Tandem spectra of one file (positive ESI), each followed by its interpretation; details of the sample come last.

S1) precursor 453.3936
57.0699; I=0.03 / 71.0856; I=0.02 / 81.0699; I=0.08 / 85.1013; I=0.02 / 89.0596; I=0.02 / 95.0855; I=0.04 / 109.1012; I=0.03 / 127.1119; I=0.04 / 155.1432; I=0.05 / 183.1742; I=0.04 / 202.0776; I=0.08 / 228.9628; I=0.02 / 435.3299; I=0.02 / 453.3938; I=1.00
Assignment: Composition C28H53O4+; not identified further. May be an in-source fragment. Eluted at 18.8 min. CE 23.
Annotated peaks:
  m/z 57.0699 C4H9+
  m/z 71.0856 C5H11+
  m/z 81.0699 C6H9+
  m/z 85.1013 C6H13+
  m/z 95.0855 C7H11+
  m/z 109.1012 C8H13+
  m/z 127.1119 C8H15O+
  m/z 155.1432 C10H19O+
  m/z 183.1742 C12H23O+
  m/z 453.3938 C28H53O4+ precursor

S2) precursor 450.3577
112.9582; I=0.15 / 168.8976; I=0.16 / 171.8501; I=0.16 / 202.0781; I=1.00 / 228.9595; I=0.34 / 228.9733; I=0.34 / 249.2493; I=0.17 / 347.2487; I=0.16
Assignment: Best ion formula, uncertain: C27H48NO4+. This scan alone may not settle the call. Some main peaks are unassigned, so the spectrum may be mixed. Eluted at 18.8 min. CE 23.

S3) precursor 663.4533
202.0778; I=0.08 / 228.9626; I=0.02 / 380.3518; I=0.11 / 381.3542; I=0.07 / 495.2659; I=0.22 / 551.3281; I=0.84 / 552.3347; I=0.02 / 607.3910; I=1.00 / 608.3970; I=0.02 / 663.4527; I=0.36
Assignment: Likely Tris(2,4-di-tert-butylphenyl)phosphate, CC(C)(C)c1ccc(OP(=O)(Oc2ccc(C(C)(C)C)cc2C(C)(C)C)Oc2ccc(C(C)(C)C)cc2C(C)(C)C)c(C(C)(C)C)c1 (C42H63O4P, [M+H]+). Likely class: Organic phosphoric acids and derivatives. Eluted at 18.8 min. CE 23.
Annotated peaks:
  m/z 495.2659 C30H40O4P+
  m/z 551.3281 C34H48O4P+
  m/z 607.3910 C38H56O4P+ (C4H8 lost)
  m/z 663.4527 C42H64O4P+ precursor
Chance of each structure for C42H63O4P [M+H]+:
  0.78 Tris(2,4-di-tert-butylphenyl)phosphate, CC(C)(C)c1ccc(OP(=O)(Oc2ccc(C(C)(C)C)cc2C(C)(C)C)Oc2ccc(C(C)(C)C)cc2C(C)(C)C)c(C(C)(C)C)c1
  0.22 other

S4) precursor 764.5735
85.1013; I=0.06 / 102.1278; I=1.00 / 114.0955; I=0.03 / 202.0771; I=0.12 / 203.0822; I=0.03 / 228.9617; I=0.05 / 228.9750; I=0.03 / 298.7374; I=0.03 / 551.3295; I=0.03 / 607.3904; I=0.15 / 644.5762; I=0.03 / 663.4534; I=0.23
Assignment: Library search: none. No formula scored well. Eluted at 18.8 min. CE 23.

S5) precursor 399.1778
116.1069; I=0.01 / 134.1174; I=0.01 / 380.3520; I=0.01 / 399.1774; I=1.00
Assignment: Best ion formula, uncertain: C21H28NaO6+. Another ion of the same compound would help confirm this. Eluted at 18.8 min. CE 23.

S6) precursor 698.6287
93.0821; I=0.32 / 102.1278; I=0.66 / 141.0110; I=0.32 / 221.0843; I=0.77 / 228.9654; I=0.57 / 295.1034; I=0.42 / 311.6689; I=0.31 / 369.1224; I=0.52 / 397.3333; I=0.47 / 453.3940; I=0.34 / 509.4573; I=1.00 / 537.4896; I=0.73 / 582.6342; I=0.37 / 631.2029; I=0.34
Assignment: Composition C42H84NO6+; not identified further. Eluted at 18.8 min. CE 23.

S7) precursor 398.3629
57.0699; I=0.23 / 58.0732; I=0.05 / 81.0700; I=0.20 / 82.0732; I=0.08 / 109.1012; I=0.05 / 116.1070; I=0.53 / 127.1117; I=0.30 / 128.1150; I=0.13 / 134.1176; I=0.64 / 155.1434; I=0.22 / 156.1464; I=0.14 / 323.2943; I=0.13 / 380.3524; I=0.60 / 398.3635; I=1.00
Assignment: A weak lead: FA 18:1 amide of diisopropanolamine, C24H47NO3, [M+H]+. The spectrum may be mixed. Eluted at 18.8 min. CE 23.
Annotated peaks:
  m/z 57.0699 C4H9+
  m/z 81.0700 C6H9+
  m/z 109.1012 C8H13+
  m/z 116.1070 C6H14NO+
  m/z 127.1117 C8H15O+
  m/z 134.1176 C6H16NO2+
  m/z 155.1434 C10H19O+
  m/z 323.2943 C21H39O2+ (C3H9NO lost)
  m/z 380.3524 C24H46NO2+ (H2O lost)
  m/z 398.3635 C24H48NO3+ precursor

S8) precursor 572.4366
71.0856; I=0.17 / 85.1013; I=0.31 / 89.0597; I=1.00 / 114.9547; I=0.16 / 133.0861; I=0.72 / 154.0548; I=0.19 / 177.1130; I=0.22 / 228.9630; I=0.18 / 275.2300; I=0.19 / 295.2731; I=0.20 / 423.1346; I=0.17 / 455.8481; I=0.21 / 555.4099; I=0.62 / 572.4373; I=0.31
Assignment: Best ion formula, uncertain: C28H62NO10+. Eluted at 18.9 min. CE 23.
Annotated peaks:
  m/z 71.0856 C5H11+
  m/z 85.1013 C6H13+
  m/z 89.0597 C4H9O2+
  m/z 133.0861 C6H13O3+
  m/z 177.1130 C8H17O4+
  m/z 555.4099 C28H59O10+ (NH3 lost)
  m/z 572.4373 C28H62NO10+ precursor
Chance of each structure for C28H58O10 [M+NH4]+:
  0.12 CCCCCCCCCCOCCOCCOCCOCCOCCOCCOCCOCCOCCO
  0.88 other

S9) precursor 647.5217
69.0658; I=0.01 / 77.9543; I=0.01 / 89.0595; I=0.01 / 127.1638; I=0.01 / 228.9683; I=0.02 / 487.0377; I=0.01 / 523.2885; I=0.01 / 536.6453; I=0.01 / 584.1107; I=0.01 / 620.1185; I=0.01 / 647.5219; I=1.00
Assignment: Composition C38H72NaO6+; not identified further. Another ion of the same compound would help confirm this. Eluted at 18.9 min. CE 23.

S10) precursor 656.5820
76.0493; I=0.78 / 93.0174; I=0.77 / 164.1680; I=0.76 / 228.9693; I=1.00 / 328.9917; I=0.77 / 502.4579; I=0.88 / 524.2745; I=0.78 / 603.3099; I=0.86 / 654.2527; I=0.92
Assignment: Best ion formula, uncertain: C39H78NO6+. Some main peaks are unassigned, so the spectrum may be mixed. Eluted at 18.9 min. CE 23.

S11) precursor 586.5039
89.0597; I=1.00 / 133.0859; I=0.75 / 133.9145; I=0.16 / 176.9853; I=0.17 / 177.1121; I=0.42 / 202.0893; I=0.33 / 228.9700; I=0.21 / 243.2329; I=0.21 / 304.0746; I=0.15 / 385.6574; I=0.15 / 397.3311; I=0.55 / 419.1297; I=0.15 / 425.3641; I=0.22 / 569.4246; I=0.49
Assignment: Best ion formula, uncertain: C34H68NO6+. Eluted at 18.9 min. CE 23.
Annotated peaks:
  m/z 397.3311 C24H45O4+

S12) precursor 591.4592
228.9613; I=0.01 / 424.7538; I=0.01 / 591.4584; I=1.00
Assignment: Best ion formula, uncertain: C34H64NaO6+. This scan alone may not settle the call. Eluted at 18.9 min. CE 23.

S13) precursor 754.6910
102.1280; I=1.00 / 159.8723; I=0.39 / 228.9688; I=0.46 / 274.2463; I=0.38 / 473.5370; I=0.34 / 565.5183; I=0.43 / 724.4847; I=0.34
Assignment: Best ion formula, uncertain: C46H92NO6+. Eluted at 18.9 min. CE 23.

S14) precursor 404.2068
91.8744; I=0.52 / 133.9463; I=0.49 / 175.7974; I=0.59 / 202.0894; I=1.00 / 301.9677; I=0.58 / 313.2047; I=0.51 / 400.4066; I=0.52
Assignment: Best ion formula, uncertain: C22H30NO6+. This scan alone may not settle the call. Some main peaks are unassigned, so the spectrum may be mixed. Eluted at 18.9 min. CE 23.

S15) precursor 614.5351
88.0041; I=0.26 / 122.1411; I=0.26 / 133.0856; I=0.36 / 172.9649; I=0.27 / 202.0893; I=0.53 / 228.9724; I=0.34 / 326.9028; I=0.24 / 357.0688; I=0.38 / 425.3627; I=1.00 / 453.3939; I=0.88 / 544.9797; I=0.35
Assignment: Best ion formula, uncertain: C36H72NO6+. Eluted at 18.9 min. CE 23.

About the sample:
Species: Homo sapiens
Instrument: Thermo Orbitrap Exploris 240
Treatment: mock infection
Material: cultured fibroblast cells
Time: 48 hours post infection
Strain: HFF-hTERT fibroblasts
Sample: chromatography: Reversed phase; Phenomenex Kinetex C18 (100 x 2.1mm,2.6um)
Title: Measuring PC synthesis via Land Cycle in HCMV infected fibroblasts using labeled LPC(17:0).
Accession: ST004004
